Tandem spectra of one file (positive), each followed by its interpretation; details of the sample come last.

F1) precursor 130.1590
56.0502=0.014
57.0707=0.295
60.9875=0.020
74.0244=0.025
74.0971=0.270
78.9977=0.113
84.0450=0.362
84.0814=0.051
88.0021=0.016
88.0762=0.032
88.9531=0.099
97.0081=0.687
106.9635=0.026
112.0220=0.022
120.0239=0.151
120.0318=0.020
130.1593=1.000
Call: Tentative composition C8H20N+. Eluted at 113 s.

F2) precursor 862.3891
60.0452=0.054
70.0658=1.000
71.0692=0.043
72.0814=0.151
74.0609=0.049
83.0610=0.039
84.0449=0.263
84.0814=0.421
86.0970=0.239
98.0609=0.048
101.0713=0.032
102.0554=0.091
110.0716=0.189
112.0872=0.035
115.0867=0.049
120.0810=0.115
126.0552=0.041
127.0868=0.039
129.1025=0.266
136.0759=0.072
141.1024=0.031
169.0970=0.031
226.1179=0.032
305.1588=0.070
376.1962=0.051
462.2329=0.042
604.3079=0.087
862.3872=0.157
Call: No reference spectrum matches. No confident formula. Low-mass fragments fit 120.0810 C8H10N+, 110.0716 C5H8N3+, 102.0554 C4H8NO2+, 86.0970 C5H12N+, 84.0814 C5H10N+, 84.0449 C4H6NO+, 72.0814 C4H10N+, 70.0658 C4H8N+, 60.0452 C2H6NO+. Often a marker: 110.0716 (histidine immonium), 86.0970 (leucine or isoleucine immonium), 84.0814 (lysine or pipecolate immonium); isomers are possible. Eluted at 135 s.

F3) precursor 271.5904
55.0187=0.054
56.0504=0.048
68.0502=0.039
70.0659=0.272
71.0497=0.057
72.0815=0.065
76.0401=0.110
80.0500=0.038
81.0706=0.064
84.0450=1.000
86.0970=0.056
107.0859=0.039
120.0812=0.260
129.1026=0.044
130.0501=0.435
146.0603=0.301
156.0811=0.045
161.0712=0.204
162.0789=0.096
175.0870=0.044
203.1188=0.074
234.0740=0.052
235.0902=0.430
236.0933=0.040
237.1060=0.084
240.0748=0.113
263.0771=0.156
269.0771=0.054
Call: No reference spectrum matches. No confident formula. Low-mass fragments fit 71.0497 C4H7O+, 70.0659 C4H8N+, 55.0187 C3H3O+. Often a marker: 70.0659 (proline immonium); isomers are possible. Eluted at 137 s.

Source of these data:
Source: Mus musculus
MS platform: Q Exactive Plus
Treatment: influenza A virus infection
Method: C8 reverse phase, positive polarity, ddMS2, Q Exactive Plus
Health: influenza
Material: lung tissue
Extract: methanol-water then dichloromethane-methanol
Latitude and longitude as deposited: 35.19 N, 97.44 W
Data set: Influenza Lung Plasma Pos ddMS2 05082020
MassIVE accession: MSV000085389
